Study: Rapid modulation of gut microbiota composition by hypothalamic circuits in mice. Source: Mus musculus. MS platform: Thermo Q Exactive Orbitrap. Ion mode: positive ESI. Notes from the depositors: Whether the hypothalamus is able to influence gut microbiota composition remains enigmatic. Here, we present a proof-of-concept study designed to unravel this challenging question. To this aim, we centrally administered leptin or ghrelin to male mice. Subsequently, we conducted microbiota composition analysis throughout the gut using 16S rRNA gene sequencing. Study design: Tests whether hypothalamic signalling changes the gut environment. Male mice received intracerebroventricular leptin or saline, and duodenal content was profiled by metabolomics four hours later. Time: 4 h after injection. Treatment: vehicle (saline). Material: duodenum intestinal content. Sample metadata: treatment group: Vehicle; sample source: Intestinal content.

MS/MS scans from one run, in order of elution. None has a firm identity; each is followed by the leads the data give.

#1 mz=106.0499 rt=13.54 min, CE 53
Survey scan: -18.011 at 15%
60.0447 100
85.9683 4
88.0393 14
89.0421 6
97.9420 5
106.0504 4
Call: [M+H]+ of C3H7NO3, probably SERINE, NC(CO)C(=O)O. Class: Carboxylic acids and derivatives. Confidence 0.79.
Chance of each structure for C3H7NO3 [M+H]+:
SERINE, NC(CO)C(=O)O: 79%
none of these: 21%
Fragment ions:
m/z 60.0447 C2H6NO+ loss of CH2O2
m/z 88.0393 C3H6NO2+ loss of H2O
m/z 106.0504 precursor

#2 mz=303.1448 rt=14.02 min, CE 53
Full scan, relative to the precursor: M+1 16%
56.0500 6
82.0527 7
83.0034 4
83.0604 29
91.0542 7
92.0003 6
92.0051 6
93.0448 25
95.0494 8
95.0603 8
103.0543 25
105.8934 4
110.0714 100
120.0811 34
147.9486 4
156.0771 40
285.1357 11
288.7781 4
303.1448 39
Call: C15H19N4O3+; most likely C15H18N4O3 as [M+H]+. No structure assigned. Class: Carboxylic acids and derivatives. Confidence 0.98.
Chance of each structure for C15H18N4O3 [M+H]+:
Histidinyl-Phenylalanine, NC(Cc1cnc[nH]1)C(=O)NC(Cc1ccccc1)C(=O)O: 24%
none of these: 76%
Fragment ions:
m/z 56.0500 C3H6N+
m/z 83.0604 C4H7N2+
m/z 91.0542 C7H7+
m/z 93.0448 C5H5N2+
m/z 95.0603 C5H7N2+
m/z 103.0543 C8H7+
m/z 110.0714 C5H8N3+
m/z 120.0811 C8H10N+
m/z 156.0771 C6H10N3O2+
m/z 285.1357 C15H17N4O2+ loss of H2O
m/z 303.1448 precursor

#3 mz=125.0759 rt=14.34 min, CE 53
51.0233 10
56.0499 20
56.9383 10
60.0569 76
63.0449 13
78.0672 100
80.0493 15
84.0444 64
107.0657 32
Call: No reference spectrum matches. Formula: undetermined. Precursor loses H2O to 107.0657.

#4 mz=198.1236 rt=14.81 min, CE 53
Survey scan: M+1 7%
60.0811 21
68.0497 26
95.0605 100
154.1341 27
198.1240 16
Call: [M+H]+ of C9H15N3O2, probably Hercynine, C[N+](C)(C)C(Cc1cnc[nH]1)C(=O)[O-]. Class: Carboxylic acids and derivatives. Confidence 0.71.
Chance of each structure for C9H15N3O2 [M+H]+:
Hercynine, C[N+](C)(C)C(Cc1cnc[nH]1)C(=O)[O-]: 71%
none of these: 29%
Fragment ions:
m/z 60.0811 C3H10N+ protonated trimethylamine
m/z 68.0497 C4H6N+
m/z 95.0605 C5H7N2+
m/z 154.1341 C8H16N3+ loss of CO2
m/z 198.1240 precursor

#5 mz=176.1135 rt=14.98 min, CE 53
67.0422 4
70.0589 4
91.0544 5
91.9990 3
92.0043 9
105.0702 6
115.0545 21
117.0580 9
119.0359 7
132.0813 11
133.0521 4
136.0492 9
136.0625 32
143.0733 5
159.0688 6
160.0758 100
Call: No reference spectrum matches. Formula: undetermined.

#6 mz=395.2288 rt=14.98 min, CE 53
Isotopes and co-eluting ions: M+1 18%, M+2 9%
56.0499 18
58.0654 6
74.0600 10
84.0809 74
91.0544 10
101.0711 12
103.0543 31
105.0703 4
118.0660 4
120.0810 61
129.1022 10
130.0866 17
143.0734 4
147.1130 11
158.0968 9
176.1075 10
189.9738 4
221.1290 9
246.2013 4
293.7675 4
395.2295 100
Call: Tentatively threonylphenylalanyllysine, CC(O)C(N)C(=O)NC(Cc1ccccc1)C(=O)NC(CCCCN)C(=O)O or a related isomer (C19H30N4O5, [M+H]+). Class: Polypeptides. Confidence 0.66.
Chance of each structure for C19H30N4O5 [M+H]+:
threonylphenylalanyllysine, CC(O)C(N)C(=O)NC(Cc1ccccc1)C(=O)NC(CCCCN)C(=O)O: 66%
none of these: 34%
Fragment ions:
m/z 56.0499 C3H6N+
m/z 58.0654 C3H8N+
m/z 74.0600 C3H8NO+
m/z 84.0809 C5H10N+
m/z 91.0544 C7H7+
m/z 101.0711 C4H9N2O+
m/z 103.0543 C8H7+
m/z 105.0703 C8H9+
m/z 118.0660 C8H8N+
m/z 120.0810 C8H10N+
m/z 129.1022 C6H13N2O+
m/z 130.0866 C6H12NO2+
m/z 147.1130 C6H15N2O2+
m/z 158.0968 C11H12N+
m/z 176.1075 C11H14NO+
m/z 221.1290 C12H17N2O2+
m/z 395.2295 precursor

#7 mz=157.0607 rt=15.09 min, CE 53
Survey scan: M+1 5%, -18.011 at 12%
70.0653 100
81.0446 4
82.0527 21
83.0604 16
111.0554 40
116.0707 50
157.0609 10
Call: [M+H]+ of C6H8N2O3, probably O=C(O)C(O)Cc1c[nH]cn1. Class: Azoles. Confidence 0.79.
Chance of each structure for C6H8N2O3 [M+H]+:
O=C(O)C(O)Cc1c[nH]cn1: 79%
none of these: 21%
Fragment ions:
m/z 70.0653 C4H8N+ loss of C2HNO3
m/z 83.0604 C4H7N2+ (*Cc1c[nH]cn1)
m/z 111.0554 C5H7N2O+ loss of CH2O2
m/z 157.0609 precursor

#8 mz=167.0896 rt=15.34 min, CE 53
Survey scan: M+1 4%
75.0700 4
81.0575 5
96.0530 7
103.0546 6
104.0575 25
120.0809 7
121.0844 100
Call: The ion is C9H12NO2+. The selected precursor is its M+1 isotope peak.

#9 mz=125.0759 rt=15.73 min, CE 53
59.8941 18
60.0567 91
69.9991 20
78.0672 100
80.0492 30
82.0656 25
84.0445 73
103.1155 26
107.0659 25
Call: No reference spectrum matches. Formula: undetermined. Precursor loses H2O to 107.0659.

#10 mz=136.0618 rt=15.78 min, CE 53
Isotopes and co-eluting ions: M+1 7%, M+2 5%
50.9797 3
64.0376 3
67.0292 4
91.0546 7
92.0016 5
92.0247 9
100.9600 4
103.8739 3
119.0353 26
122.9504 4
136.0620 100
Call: The ion is C5H6N5+. Class: Imidazopyrimidines. A better scan would help confirm this. Confidence 0.98.
Fragment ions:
m/z 67.0292 C3H3N2+ loss of C2H3N3
m/z 92.0247 C4H2N3+ loss of CH4N2
m/z 119.0353 C5H3N4+ loss of NH3
m/z 136.0620 precursor

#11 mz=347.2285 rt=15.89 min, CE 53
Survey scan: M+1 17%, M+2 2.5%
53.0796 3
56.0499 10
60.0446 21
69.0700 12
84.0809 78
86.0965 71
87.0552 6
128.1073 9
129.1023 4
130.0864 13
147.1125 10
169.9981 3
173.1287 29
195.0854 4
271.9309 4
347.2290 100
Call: C15H31N4O5+; most likely C15H30N4O5 as [M+H]+. No structure assigned. Class: Polypeptides. Confidence 1.00.
Chance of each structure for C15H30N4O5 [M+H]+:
serylisoleucyllysine, CCC(C)C(NC(=O)C(N)CO)C(=O)NC(CCCCN)C(=O)O: 23%
none of these: 77%
Fragment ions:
m/z 56.0499 C3H6N+
m/z 60.0446 C2H6NO+
m/z 69.0700 C5H9+
m/z 84.0809 C5H10N+
m/z 86.0965 C5H12N+
m/z 87.0552 C3H7N2O+
m/z 128.1073 C7H14NO+
m/z 129.1023 C6H13N2O+
m/z 130.0864 C6H12NO2+
m/z 147.1125 C6H15N2O2+
m/z 173.1287 C8H17N2O2+
m/z 347.2290 precursor

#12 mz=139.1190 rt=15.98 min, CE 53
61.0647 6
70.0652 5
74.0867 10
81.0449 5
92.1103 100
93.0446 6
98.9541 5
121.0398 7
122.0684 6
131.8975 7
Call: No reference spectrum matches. Formula: undetermined.

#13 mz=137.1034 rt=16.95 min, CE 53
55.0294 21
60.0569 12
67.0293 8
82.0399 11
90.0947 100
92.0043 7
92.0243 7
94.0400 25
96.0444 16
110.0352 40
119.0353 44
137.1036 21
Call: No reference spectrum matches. Formula: undetermined. The spectrum may be mixed.

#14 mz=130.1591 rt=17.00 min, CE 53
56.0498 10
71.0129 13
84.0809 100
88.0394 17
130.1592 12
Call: Tentative composition C8H20N+. Some main peaks are unassigned, so the spectrum may be mixed. The spectrum may be mixed.

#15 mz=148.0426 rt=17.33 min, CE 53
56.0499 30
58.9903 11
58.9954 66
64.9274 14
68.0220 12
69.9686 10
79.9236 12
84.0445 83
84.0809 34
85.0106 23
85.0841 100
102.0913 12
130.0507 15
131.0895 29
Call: Tentative composition C5H10NO2S+. Confidence 0.75. The spectrum may be mixed.
Fragment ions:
m/z 56.0499 C3H6N+ loss of C2H4O2S
m/z 58.9954 C2H3S+ loss of C3H7NO2
m/z 84.0445 C4H6NO+ loss of CH4OS
m/z 84.0809 C5H10N+ loss of O2S
m/z 85.0106 C4H5S+ loss of CH5NO2

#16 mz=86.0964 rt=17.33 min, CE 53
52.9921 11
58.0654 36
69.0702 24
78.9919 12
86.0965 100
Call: C5H12N+; most likely C5H11N as [M+H]+. No structure assigned. Confidence 0.90. The spectrum may be mixed.
Chance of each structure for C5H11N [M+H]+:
Piperidine, C1CCNCC1: 34%
2-ethyl-3-methylaziridine, CCC1NC1C: 11%
2,2-dimethylazetidine, CC1(C)CCN1: 7%
none of these: 48%
Fragment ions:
m/z 58.0654 C3H8N+ loss of C2H4
m/z 69.0702 C5H9+ loss of NH3
m/z 86.0965 precursor

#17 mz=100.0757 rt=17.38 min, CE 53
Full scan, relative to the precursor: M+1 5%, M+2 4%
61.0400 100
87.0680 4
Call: Tentative composition C5H10NO+. A better scan would help confirm this. Some main peaks are unassigned, so the spectrum may be mixed.

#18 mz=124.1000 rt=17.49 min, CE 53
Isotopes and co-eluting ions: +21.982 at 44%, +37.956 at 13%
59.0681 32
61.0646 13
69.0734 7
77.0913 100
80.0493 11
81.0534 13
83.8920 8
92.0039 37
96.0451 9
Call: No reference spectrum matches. Formula: undetermined. Low-mass fragments fit 80.0493 C5H6N+.

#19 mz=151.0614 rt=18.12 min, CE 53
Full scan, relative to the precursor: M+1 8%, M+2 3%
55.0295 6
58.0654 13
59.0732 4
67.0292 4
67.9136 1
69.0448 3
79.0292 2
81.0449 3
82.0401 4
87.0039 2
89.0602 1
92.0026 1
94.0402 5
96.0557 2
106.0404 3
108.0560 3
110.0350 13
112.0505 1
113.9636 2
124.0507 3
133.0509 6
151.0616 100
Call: The ion is C6H7N4O+. Class: Imidazopyrimidines. Confidence 1.00.
Fragment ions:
m/z 55.0295 C2H3N2+ loss of C4H4N2O
m/z 67.0292 C3H3N2+ loss of C3H4N2O
m/z 69.0448 C3H5N2+ loss of C3H2N2O
m/z 79.0292 C4H3N2+ loss of C2H4N2O
m/z 81.0449 C4H5N2+ loss of C2H2N2O
m/z 82.0401 C3H4N3+ loss of C3H3NO
m/z 94.0402 C4H4N3+ loss of C2H3NO
m/z 96.0557 C4H6N3+ loss of C2HNO
m/z 106.0404 C5H4N3+ loss of CH3NO
m/z 108.0560 C5H6N3+ loss of HNCO
m/z 110.0350 C4H4N3O+ loss of C2H3N
m/z 112.0505 C4H6N3O+ loss of C2HN
m/z 124.0507 C5H6N3O+ loss of HCN
m/z 133.0509 C6H5N4+ loss of H2O
m/z 151.0616 precursor

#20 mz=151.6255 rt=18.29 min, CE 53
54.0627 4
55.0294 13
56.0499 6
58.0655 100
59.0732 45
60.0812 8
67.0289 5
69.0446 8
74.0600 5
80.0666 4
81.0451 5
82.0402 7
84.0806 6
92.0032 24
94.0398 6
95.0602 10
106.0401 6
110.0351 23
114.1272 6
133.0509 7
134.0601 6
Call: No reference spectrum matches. Formula: undetermined.

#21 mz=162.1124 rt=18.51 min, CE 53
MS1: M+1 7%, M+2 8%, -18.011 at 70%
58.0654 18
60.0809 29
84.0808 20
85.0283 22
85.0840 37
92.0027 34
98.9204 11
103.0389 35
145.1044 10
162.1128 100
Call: The ion is C7H16NO3+. Confidence 1.00.
Fragment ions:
m/z 58.0654 C3H8N+
m/z 60.0809 C3H10N+
m/z 84.0808 C5H10N+ loss of C2H6O3
m/z 85.0283 C4H5O2+ loss of C3H11NO
m/z 103.0389 C4H7O3+ loss of C3H9N
m/z 162.1128 precursor

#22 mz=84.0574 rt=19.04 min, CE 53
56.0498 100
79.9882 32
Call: C3H6N3+; most likely C3H5N3 as [M+H]+. No structure assigned. The spectrum may be mixed.
